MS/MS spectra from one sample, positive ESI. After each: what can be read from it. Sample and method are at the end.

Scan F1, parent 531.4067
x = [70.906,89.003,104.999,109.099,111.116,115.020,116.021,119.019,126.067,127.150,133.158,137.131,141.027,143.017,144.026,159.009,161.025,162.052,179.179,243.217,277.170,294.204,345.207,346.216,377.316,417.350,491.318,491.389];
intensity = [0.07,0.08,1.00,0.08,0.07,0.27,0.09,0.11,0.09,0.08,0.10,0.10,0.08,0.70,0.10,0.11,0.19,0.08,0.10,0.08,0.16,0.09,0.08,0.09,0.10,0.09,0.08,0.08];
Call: Tentative composition C30H59O5S+. It comes off at 550 s.
Chance of each structure for C30H58O5S [M+H]+: Didodecyl 3,3'-sulphinylbispropionate, CCCCCCCCCCCCOC(=O)CC[S+]([O-])CCC(=O)OCCCCCCCCCCCC, p=0.38; CCCCCCCCCCCCOC(=O)CCSCC(O)C(=O)OCCCCCCCCCCCC, p=0.04; other, p=0.58
Assigned peaks: m/z 417.350 C28H49S+ (loss of C2H10O5); m/z 345.207 C18H33O4S+ (loss of C12H26O); m/z 179.179 C13H23+; m/z 161.025 C6H9O3S+; m/z 143.017 C6H7O2S+; m/z 137.131 C10H17+; m/z 115.020 C5H7OS+; m/z 111.116 C8H15+; m/z 104.999 C3H5O2S+

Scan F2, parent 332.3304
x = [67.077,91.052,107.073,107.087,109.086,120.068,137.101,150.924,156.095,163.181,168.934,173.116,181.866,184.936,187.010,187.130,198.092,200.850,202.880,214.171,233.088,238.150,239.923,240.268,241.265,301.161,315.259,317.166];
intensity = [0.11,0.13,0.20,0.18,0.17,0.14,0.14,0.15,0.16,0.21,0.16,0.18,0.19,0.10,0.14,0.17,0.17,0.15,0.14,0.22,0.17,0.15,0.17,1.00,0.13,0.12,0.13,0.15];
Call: Tentatively Benzyl-dimethyl-tetradecylammonium, CCCCCCCCCCCCCC[N+](C)(C)Cc1ccccc1 or a related isomer (C23H42N, [M]+). Some main peaks are unassigned, so the spectrum may be mixed. It comes off at 546 s.

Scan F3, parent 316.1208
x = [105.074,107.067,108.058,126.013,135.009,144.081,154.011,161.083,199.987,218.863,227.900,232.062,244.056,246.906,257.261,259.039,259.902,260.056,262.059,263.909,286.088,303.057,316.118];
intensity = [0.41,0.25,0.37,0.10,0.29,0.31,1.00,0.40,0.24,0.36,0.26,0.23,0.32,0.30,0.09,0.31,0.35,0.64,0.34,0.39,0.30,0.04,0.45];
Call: Tentative composition C17H19ClN3O+. This scan alone may not settle the call. Some main peaks are unassigned, so the spectrum may be mixed. It comes off at 600 s.

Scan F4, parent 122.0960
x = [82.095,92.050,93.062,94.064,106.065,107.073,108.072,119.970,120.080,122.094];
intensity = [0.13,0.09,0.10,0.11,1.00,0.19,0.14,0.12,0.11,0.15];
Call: Tentatively N,N-Dimethylaniline, CN(C)c1ccccc1 (C8H11N, [M+H]+). It comes off at 537 s.
Chance of each structure for C8H11N [M+H]+: N,N-Dimethylaniline, CN(C)c1ccccc1, p=0.63; other, p=0.37
Assigned peaks: m/z 122.094 C8H12N+ (precursor); m/z 106.065 C7H8N+ (loss of CH4); m/z 94.064 C6H8N+ (loss of C2H4); m/z 92.050 C6H6N+ (loss of C2H6)

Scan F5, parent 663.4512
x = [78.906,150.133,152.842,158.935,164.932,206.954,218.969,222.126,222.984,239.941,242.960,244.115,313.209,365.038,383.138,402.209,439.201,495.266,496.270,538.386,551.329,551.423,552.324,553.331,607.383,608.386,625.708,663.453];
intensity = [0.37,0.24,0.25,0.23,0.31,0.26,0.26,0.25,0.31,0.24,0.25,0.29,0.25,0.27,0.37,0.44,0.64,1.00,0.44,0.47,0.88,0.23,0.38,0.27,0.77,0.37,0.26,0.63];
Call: Tentatively Tris(2,4-di-tert-butylphenyl)phosphate, CC(C)(C)c1ccc(OP(=O)(Oc2ccc(C(C)(C)C)cc2C(C)(C)C)Oc2ccc(C(C)(C)C)cc2C(C)(C)C)c(C(C)(C)C)c1 or a related isomer (C42H63O4P, [M+H]+). It comes off at 552 s.

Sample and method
Acquired on: maXis
This injection: extract: methanol; run type: standard; dose: 10 µM
Study: NIH Pharmacologically Active Library
